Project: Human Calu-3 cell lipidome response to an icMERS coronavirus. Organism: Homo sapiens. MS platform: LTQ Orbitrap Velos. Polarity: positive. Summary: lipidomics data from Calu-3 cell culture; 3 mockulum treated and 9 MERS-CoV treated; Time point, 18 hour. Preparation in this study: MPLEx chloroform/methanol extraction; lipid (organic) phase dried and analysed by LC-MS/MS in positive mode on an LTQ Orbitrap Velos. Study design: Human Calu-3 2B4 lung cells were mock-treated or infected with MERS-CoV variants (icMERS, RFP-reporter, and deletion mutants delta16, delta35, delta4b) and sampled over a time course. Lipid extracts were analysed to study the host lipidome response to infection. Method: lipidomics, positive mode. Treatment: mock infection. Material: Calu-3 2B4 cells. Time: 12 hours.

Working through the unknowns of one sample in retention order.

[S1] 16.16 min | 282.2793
peak 95.0855 / 8 = C7H11+ (C11H25NO lost); peak 97.0648 / 3 = C6H9O+ (C12H27N lost); peak 97.1011 / 12 = C7H13+ (C11H23NO lost); peak 100.0757 / 5 = C5H10NO+ (C13H26 lost); peak 107.0856 / 3 = C8H11+ (C10H25NO lost); peak 109.1013 / 7 = C8H13+ (C10H23NO lost); peak 111.0806 / 4 = C7H11O+ (C11H25N lost); peak 111.1170 / 10 = C8H15+ (C10H21NO lost); peak 114.0915 / 11 = C6H12NO+ (C12H24 lost); peak 121.1014 / 7 = C9H13+ (C9H23NO lost); peak 123.1171 / 5 = C9H15+ (C9H21NO lost); peak 125.0964 / 5 = C8H13O+ (C10H23N lost); peak 125.1327 / 3 = C9H17+ (C9H19NO lost); peak 128.1073 / 8 = C7H14NO+ (C11H22 lost); peak 135.1172 / 11 = C10H15+ (C8H21NO lost); peak 137.1328 / 3 = C10H17+ (C8H19NO lost); peak 139.1121 / 5 = C9H15O+ (C9H21N lost); peak 142.1230 / 7 = C8H16NO+ (C10H20 lost); peak 149.1328 / 11 = C11H17+ (C7H19NO lost); peak 151.1485 / 3 = C11H19+ (C7H17NO lost); peak 153.1277 / 4 = C10H17O+ (C8H19N lost); peak 156.1386 / 5 = C9H18NO+ (C9H18 lost); peak 163.1485 / 8; peak 165.1640 / 3 = C12H21+ (C6H15NO lost); peak 167.1433 / 3 = C11H19O+ (C7H17N lost); peak 170.1545 / 4 = C10H20NO+ (C8H16 lost); peak 177.1643 / 5; peak 181.1594 / 2 = C12H21O+ (C6H15N lost); peak 184.1699 / 4 = C11H22NO+ (C7H14 lost); peak 191.1800 / 4; peak 198.1857 / 3 = C12H24NO+ (C6H12 lost); peak 212.2017 / 3 = C13H26NO+ (C5H10 lost); peak 226.2173 / 4 = C14H28NO+ (C4H8 lost); peak 247.2428 / 35 = C18H31+ (H2O + NH3 lost); peak 265.2533 / 30 = C18H33O+ (NH3 lost); peak 282.2798 / 100 = C18H36NO+ (precursor)
ID: A weak lead: FA 18:1 amide, C18H35NO, [M+H]+.

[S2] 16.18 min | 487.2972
peak 319.1097 / 18 = C17H20O4P+ (C12H24 lost); peak 375.1725 / 100 = C21H28O4P+ (C8H16 lost); peak 431.2350 / 14 = C25H36O4P+ (C4H8 lost)
ID: Tentatively CC(C)(C)c1cc2c(c(C(C)(C)C)c1)OP(=O)(O)Oc1c(cc(C(C)(C)C)cc1C(C)(C)C)C2 (C29H43O4P, [M+H]+).
Structure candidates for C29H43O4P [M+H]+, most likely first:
CC(C)(C)c1cc2c(c(C(C)(C)C)c1)OP(=O)(O)Oc1c(cc(C(C)(C)C)cc1C(C)(C)C)C2, p=0.54
CC(C)(C)c1ccc2c(C(C)(C)C)c1Cc1c(C(C)(C)C)ccc(c1C(C)(C)C)OP(=O)(O)O2, p=0.04
COP1(=O)Oc2c(cc(C(C)(C)C)cc2C(C)(C)C)-c2cc(C(C)(C)C)cc(C(C)(C)C)c2O1, p=0.04
CC(C)(C)c1cc2c(c(C(C)(C)C)c1)Cc1c(cc(C(C)(C)C)cc1C(C)(C)C)OP(=O)(O)O2, p=0.04
something else, p=0.34

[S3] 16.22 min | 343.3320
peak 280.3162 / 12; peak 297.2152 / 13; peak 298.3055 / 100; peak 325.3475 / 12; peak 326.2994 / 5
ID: Ion formula probably C20H43N2O2+. A better scan would help confirm this. Some main peaks are unassigned, so the spectrum may be mixed.

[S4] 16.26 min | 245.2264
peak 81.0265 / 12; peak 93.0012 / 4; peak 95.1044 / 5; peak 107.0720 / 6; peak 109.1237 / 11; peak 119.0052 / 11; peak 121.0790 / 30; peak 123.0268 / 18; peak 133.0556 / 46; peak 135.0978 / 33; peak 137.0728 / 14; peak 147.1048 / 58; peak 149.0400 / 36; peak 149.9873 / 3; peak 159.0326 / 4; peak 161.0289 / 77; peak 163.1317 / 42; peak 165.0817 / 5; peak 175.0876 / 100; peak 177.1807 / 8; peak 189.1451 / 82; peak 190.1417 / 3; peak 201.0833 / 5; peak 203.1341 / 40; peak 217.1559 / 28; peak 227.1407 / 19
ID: The ion is C18H29+. A better scan would help confirm this. Some main peaks are unassigned, so the spectrum may be mixed.

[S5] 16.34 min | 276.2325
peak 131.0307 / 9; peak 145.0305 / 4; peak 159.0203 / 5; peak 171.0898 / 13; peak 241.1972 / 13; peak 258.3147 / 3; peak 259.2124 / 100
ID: The ion is C18H30NO+. A better scan would help confirm this. Some main peaks are unassigned, so the spectrum may be mixed.

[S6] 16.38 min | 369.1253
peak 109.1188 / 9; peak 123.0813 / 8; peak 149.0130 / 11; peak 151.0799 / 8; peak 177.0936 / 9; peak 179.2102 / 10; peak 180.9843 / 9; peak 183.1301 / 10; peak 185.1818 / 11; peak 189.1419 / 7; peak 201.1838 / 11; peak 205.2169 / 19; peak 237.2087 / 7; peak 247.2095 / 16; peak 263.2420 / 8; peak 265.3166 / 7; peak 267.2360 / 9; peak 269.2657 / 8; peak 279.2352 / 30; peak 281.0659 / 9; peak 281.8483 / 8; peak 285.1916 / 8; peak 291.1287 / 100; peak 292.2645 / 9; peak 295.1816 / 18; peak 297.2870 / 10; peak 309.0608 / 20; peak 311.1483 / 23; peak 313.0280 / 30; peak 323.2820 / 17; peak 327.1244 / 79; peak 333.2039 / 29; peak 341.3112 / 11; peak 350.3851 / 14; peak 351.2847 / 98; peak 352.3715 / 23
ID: Ion formula probably C21H22O4P+. A better scan would help confirm this.

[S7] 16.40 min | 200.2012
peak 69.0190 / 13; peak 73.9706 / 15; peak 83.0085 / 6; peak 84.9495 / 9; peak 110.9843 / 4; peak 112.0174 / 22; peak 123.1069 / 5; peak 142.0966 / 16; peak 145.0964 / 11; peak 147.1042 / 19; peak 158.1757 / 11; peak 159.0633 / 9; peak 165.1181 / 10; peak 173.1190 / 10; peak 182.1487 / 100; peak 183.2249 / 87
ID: Ion formula probably C12H26NO+. Some main peaks are unassigned, so the spectrum may be mixed.

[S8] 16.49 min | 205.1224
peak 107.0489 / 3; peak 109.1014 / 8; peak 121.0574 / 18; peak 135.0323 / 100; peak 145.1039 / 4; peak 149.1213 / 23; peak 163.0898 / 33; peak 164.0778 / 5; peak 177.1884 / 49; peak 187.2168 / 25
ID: The ion is C13H17O2+. A better scan would help confirm this. Some main peaks are unassigned, so the spectrum may be mixed.

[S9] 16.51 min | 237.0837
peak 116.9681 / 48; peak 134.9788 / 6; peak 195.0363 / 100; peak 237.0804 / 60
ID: Likely calcium adduct ion: CaC8H21O3S+.

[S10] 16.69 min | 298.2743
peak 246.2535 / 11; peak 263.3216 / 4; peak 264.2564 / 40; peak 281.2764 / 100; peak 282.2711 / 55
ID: Ion formula probably C18H36NO2+. Some main peaks are unassigned, so the spectrum may be mixed.

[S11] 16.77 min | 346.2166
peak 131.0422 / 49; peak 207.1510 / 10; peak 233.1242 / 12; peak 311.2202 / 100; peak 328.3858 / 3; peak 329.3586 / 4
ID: Ion formula probably C24H28NO+. A better scan would help confirm this. Some main peaks are unassigned, so the spectrum may be mixed.

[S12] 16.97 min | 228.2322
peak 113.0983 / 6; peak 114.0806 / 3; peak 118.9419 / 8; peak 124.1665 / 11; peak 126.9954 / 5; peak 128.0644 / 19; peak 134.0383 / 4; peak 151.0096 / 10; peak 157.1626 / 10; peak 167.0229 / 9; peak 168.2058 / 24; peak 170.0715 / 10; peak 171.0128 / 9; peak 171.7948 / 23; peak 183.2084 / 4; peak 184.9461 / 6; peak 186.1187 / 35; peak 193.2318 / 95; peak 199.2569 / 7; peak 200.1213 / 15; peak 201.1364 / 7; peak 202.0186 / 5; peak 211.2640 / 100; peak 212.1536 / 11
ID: Ion formula probably C14H30NO+. Some main peaks are unassigned, so the spectrum may be mixed.

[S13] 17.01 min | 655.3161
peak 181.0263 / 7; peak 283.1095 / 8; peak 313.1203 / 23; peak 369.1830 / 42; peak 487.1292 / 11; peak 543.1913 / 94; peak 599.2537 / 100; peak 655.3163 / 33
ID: Neutral losses: C4H8 to 599.2537. Tentative formulas, best first: C33H53O9P2+ (100% of fragment height); C38H49NaO6P+ (100% of fragment height). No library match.

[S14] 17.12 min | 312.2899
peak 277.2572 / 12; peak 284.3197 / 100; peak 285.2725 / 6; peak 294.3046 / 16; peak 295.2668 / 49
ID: Ion formula probably C19H38NO2+. A better scan would help confirm this. Some main peaks are unassigned, so the spectrum may be mixed.

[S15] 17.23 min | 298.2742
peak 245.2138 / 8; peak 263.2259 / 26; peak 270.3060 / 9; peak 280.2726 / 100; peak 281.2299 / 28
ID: The ion is C18H36NO2+. A better scan would help confirm this. Some main peaks are unassigned, so the spectrum may be mixed.

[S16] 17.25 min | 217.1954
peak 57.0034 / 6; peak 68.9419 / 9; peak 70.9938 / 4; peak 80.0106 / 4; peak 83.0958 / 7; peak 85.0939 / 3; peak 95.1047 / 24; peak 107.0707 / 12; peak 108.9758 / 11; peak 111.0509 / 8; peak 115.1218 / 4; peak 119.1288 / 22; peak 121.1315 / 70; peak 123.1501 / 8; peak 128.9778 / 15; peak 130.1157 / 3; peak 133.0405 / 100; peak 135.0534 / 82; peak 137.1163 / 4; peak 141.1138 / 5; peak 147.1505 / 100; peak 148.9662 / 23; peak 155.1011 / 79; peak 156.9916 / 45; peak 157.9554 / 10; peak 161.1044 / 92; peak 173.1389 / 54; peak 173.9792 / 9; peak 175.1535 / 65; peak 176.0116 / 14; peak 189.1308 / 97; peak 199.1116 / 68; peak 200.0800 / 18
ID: The ion is C16H25+. A better scan would help confirm this. Some main peaks are unassigned, so the spectrum may be mixed.
